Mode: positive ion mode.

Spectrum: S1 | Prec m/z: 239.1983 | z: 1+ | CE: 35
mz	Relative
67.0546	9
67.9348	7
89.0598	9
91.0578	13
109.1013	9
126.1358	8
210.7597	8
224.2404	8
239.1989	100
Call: Reads as siloxane background ion. A better scan would help confirm this. Elutes at 6.0 min.

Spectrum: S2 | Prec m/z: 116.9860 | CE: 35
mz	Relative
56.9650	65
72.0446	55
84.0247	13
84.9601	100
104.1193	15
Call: Reads as inorganic or metal-containing ion. Elutes at 6.0 min.

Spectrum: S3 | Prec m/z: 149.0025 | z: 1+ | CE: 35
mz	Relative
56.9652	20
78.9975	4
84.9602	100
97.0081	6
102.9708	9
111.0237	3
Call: Probably not a sample metabolite as such: calcium adduct ion, CaC5H5N2O+. Elutes at 6.0 min.

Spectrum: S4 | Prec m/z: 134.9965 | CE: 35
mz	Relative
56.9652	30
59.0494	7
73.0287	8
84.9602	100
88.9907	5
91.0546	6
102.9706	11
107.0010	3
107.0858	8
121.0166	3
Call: Probably not a sample metabolite as such: calcium adduct ion, CaC2H7O4+. The spectrum may be mixed. Elutes at 6.0 min.

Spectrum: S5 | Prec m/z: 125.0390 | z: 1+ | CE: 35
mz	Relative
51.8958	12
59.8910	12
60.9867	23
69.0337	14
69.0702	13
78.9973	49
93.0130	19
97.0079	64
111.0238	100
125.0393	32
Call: Probably not a sample metabolite as such: aluminium adduct ion, AlC2H10O4+. Elutes at 6.0 min.

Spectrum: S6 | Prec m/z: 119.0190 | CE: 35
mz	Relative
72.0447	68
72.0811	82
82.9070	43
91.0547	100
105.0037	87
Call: Probably not a sample metabolite as such: magnesium adduct ion, MgC2H7O4+. A better scan would help confirm this. The spectrum may be mixed. Elutes at 6.0 min.

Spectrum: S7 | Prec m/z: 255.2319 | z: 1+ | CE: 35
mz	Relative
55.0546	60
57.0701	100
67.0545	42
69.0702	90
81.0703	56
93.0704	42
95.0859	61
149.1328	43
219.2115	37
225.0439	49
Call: C16H31O2+; most likely C16H30O2 as [M+H]+. No structure assigned. The spectrum may be mixed. Elutes at 6.0 min.
Peak assignments: 55.0546: C4H7+ | 57.0701: C4H9+ loss of C12H22O2 | 67.0545: C5H7+ loss of C11H24O2 | 69.0702: C5H9+ loss of C11H22O2 | 81.0703: C6H9+ loss of C10H22O2 | 93.0704: C7H9+ loss of C9H22O2 | 95.0859: C7H11+ loss of C9H20O2 | 219.2115: C16H27+ loss of 2 H2O

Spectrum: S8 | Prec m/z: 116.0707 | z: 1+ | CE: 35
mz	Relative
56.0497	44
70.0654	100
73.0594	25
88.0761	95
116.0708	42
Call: C5H10NO2+; most likely C5H9NO2 as [M+H]+. No structure assigned. Likely class: Carboxylic acids and derivatives. Elutes at 6.0 min.
Peak assignments: 56.0497: C3H6N+ loss of C2H4O2 | 70.0654: C4H8N+ loss of CH2O2 | 88.0761: C4H10NO+ loss of CO | 116.0708: precursor

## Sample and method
Sample origin: Vibrio cholerae
Mass spectrometer: Thermo Fusion Orbitrap
Strain: N16961 background
Material: bacterial cells
Method: rp pos
Study: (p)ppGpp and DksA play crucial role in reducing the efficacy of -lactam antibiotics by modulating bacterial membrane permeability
